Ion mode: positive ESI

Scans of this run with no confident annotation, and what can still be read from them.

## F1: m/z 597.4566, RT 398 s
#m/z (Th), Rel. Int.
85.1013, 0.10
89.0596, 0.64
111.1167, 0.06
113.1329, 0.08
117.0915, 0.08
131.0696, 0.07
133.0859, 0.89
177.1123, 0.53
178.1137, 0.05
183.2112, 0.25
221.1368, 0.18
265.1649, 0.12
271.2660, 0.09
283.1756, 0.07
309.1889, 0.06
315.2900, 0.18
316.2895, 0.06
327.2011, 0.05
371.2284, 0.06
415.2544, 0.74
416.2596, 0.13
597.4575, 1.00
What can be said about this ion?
C31H65O10+; most likely C31H64O10 as [M+H]+. No structure assigned. Class: Organooxygen compounds. Confidence 0.84.
Candidates for C31H64O10 [M+H]+, with the chance of each: CCCCCCCCCCCCCOCCOCCOCCOCCOCCOCCOCCOCCOCCO: 0.35 | CCCCCCCCCCC(C)COCCOCCOCCOCCOCCOCCOCCOCCOCCO: 0.04 | CC(C)CCCCCCCCCCOCCOCCOCCOCCOCCOCCOCCOCCOCCO: 0.04 | CCCCCCCC(CCCCC)OCCOCCOCCOCCOCCOCCOCCOCCOCCO: 0.03 | none of these: 0.54
Assigned peaks: m/z 597.4575 C31H65O10+ (precursor) | m/z 415.2544 C18H39O10+ | m/z 371.2284 C16H35O9+ | m/z 327.2011 C14H31O8+ | m/z 315.2900 C19H39O3+ | m/z 283.1756 C12H27O7+ | m/z 265.1649 C12H25O6+ | m/z 183.2112 C13H27+ | m/z 131.0696 C6H11O3+ | m/z 117.0915 C6H13O2+ | m/z 113.1329 C8H17+ | m/z 111.1167 C8H15+ | m/z 89.0596 C4H9O2+ | m/z 85.1013 C6H13+

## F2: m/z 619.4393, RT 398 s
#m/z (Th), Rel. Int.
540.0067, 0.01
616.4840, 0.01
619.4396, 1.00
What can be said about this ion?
The ion is C31H64NaO10+. Another ion of the same compound would help confirm this.

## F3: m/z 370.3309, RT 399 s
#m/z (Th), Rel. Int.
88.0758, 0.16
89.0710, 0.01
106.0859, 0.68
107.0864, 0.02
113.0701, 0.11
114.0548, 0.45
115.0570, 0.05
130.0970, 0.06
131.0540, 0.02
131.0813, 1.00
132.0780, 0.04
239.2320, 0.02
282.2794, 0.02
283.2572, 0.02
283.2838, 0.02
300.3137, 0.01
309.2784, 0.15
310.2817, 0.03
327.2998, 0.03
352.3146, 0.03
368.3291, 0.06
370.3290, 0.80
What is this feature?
Small ions: 131.0813 C5H11N2O2+, 130.0970 C5H12N3O+, 114.0548 C5H8NO2+, 113.0701 C5H9N2O+, 106.0859 C4H12NO2+, 88.0758 C4H10NO+.

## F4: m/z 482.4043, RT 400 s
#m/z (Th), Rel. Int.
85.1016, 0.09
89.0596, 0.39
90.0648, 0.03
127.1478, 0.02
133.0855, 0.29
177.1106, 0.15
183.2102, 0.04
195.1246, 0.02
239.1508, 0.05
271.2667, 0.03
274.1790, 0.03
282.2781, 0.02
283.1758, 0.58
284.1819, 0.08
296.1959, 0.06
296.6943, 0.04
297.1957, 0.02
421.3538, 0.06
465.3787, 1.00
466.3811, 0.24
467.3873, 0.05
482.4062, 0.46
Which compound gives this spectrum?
C25H56NO7+; most likely C25H52O7 as [M+NH4]+. No structure assigned. Class: Organooxygen compounds. Confidence 0.89.
Candidates for C25H52O7 [M+NH4]+, with the chance of each: CCCCCCCCCCCCCOCCOCCOCCOCCOCCOCCO: 0.33 | CC(C)CCCCCCCCCCOCCOCCOCCOCCOCCOCCO: 0.15 | none of these: 0.52
Assigned peaks: m/z 482.4062 C25H56NO7+ (precursor) | m/z 465.3787 C25H53O7+ | m/z 421.3538 C23H49O6+ | m/z 283.1758 C12H27O7+ | m/z 85.1016 C6H13+

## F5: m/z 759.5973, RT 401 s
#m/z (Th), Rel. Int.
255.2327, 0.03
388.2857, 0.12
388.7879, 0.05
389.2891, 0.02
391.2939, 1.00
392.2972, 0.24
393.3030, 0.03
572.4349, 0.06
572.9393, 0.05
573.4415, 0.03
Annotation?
Tentative composition C42H80N4NaO6+. Another ion of the same compound would help confirm this. Confidence 0.85.
Assigned peaks: m/z 388.2857 C24H38NO3+

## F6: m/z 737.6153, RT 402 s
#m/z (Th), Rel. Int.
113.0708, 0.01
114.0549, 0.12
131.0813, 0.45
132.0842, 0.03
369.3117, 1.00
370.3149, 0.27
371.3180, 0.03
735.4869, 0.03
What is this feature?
Tentative composition C42H81N4O6+. Confidence 0.87.
Assigned peaks: m/z 369.3117 C21H41N2O3+ | m/z 131.0813 C5H11N2O2+ | m/z 114.0549 C5H8NO2+

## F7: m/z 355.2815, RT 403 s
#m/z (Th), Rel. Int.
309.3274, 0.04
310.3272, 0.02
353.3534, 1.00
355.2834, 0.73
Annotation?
The ion is C19H40NaO4+. Another ion of the same compound would help confirm this.

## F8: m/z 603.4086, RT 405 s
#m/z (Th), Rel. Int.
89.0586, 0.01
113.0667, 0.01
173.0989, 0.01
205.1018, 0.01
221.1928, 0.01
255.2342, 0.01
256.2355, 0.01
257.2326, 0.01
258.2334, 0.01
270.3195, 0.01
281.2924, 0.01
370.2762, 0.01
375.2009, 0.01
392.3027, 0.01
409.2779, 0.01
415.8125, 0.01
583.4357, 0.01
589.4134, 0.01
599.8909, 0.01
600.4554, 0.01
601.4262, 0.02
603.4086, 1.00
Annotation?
Tentative composition C30H60NaO10+. Another ion of the same compound would help confirm this.

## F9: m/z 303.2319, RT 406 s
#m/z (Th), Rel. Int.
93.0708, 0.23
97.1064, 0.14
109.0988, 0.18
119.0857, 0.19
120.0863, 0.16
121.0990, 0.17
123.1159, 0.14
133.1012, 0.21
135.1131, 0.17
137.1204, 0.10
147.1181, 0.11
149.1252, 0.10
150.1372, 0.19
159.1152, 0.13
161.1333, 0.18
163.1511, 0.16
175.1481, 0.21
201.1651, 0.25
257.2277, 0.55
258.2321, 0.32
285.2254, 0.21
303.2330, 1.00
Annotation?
The ion is C20H31O2+.

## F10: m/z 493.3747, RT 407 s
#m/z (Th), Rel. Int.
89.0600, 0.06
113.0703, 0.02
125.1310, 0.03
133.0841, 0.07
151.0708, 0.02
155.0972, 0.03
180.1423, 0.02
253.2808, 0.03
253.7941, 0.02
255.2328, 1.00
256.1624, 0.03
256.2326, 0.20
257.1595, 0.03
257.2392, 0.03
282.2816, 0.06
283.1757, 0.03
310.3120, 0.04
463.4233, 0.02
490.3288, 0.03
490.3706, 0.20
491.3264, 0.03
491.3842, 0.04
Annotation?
Tentative composition C26H53O8+. This scan alone may not settle the call. Confidence 0.77.
Candidates for C26H52O8 [M+H]+, with the chance of each: CCCCCCCCCCCCCC(=O)OCCOCCOCCOCCOCCOCCO: 0.15 | none of these: 0.85
Assigned peaks: m/z 255.2328 C16H31O2+ | m/z 89.0600 C4H9O2+

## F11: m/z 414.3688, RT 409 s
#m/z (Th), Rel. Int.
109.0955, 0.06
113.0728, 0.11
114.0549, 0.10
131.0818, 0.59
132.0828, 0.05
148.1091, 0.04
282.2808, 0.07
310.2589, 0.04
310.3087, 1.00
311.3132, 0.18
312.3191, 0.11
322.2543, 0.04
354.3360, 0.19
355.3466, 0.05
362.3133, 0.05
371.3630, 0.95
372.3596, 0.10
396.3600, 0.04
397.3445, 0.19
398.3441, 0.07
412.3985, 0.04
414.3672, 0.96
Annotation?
The ion is C23H48N3O3+. This scan alone may not settle the call. Confidence 0.94.
Candidates for C23H47N3O3 [M+H]+, with the chance of each: N-[2-[carbamoyl(2-hydroxyethyl)amino]ethyl]octadecanamide, CCCCCCCCCCCCCCCCCC(=O)NCCN(CCO)C(N)=O: 0.11 | none of these: 0.89
Assigned peaks: m/z 414.3672 C23H48N3O3+ (precursor) | m/z 371.3630 C22H47N2O2+ | m/z 354.3360 C22H44NO2+ | m/z 131.0818 C5H11N2O2+ | m/z 114.0549 C5H8NO2+

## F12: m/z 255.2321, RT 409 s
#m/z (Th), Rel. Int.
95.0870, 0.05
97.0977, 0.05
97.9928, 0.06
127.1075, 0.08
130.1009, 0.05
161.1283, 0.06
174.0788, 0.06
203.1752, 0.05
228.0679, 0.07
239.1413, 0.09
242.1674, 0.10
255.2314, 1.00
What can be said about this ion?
Tentative composition C16H31O2+. This scan alone may not settle the call.

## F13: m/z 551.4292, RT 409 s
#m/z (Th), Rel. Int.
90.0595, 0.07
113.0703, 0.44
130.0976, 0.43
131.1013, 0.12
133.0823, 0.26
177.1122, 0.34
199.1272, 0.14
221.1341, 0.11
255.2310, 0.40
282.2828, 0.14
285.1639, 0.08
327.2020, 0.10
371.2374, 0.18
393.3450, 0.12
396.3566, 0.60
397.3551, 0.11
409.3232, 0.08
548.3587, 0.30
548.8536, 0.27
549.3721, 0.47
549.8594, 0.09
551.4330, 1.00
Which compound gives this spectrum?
Small ions: 113.0703 C5H9N2O+.

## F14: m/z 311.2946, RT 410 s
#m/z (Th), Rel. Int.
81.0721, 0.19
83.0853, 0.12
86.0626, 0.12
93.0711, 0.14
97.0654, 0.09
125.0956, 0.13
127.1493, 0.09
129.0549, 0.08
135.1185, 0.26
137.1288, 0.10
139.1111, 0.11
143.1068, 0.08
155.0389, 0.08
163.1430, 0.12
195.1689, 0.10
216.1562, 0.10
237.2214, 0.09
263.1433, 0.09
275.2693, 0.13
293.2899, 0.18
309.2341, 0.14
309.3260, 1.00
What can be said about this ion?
Tentative composition C20H39O2+. Much of the strong signal is not assigned to this ion.

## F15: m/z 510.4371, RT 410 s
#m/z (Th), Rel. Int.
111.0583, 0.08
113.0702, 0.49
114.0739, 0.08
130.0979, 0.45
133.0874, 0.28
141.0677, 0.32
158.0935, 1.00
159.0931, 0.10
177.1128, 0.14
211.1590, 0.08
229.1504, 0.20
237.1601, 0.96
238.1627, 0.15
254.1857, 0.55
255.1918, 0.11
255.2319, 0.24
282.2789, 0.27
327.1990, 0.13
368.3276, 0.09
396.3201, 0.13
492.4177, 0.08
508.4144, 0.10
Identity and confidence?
Small ions: 113.0702 C5H9N2O+.

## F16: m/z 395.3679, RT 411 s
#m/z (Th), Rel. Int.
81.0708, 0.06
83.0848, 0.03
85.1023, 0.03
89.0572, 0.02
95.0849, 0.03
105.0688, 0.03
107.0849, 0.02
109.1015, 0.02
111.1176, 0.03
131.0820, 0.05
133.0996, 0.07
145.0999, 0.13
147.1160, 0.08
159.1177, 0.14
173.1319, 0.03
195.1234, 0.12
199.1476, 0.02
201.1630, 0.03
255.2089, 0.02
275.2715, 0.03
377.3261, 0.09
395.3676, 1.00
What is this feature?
The ion is C29H47+. This scan alone may not settle the call.

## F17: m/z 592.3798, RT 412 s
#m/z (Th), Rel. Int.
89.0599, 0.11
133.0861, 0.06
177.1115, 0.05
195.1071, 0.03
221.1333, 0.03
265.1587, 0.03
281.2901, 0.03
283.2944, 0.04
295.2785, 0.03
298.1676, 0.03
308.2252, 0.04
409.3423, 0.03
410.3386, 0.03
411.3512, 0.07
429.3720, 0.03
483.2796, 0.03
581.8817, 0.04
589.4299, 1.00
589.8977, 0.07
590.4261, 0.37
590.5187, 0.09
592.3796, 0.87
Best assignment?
Small ions: 89.0599 C4H9O2+.

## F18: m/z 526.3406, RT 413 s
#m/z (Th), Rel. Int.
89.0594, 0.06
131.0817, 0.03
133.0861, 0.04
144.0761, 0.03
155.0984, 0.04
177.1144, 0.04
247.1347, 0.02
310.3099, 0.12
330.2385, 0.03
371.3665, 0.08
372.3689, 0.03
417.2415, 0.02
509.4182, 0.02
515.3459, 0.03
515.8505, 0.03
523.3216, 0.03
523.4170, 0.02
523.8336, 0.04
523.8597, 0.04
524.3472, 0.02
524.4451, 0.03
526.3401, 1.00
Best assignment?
Small ions: 144.0761 C5H10N3O2+, 131.0817 C5H11N2O2+, 89.0594 C4H9O2+. Often a marker: 89.0594 (polyethylene glycol unit); isomers are possible.

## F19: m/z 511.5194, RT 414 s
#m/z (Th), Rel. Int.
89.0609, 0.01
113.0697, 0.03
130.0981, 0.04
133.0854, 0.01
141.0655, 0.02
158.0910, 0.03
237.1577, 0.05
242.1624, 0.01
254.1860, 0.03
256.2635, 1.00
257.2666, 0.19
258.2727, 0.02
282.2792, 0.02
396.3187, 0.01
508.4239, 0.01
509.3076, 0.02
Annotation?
The ion at 256.2635 would be the monomer if this is a proton-bound dimer. Candidate ion formulas, none certain: C32H67N2O2+ (score 0.63, explains 43%). Top candidate: [M+H]+ of C32H66N2O2.

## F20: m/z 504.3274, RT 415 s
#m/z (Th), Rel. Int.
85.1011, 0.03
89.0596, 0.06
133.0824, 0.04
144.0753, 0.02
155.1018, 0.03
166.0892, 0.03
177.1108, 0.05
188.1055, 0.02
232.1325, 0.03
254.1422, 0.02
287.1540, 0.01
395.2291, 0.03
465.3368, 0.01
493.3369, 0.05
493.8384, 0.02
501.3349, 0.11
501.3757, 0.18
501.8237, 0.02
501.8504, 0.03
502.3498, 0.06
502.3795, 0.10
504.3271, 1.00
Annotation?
Small ions: 89.0596 C4H9O2+, 85.1011 C6H13+. Often a marker: 89.0596 (polyethylene glycol unit); isomers are possible.

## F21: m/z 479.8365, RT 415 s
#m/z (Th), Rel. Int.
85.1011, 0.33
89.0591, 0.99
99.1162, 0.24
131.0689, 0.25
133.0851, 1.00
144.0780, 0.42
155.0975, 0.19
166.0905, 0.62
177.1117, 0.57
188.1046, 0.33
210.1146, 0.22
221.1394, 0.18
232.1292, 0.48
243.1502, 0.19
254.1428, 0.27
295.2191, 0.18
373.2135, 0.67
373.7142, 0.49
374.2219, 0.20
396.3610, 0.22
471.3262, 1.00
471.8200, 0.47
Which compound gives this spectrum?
Small ions: 99.1162 C7H15+, 89.0591 C4H9O2+, 85.1011 C6H13+. Often a marker: 89.0591 (polyethylene glycol unit); isomers are possible.

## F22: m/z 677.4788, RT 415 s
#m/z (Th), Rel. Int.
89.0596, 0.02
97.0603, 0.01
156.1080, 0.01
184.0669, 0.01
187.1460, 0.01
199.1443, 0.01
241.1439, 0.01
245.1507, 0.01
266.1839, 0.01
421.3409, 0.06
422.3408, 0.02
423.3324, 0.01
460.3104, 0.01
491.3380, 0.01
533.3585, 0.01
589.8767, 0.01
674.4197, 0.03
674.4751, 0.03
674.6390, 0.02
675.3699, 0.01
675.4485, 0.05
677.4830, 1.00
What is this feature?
The ion is C34H70NaO11+. Another ion of the same compound would help confirm this.
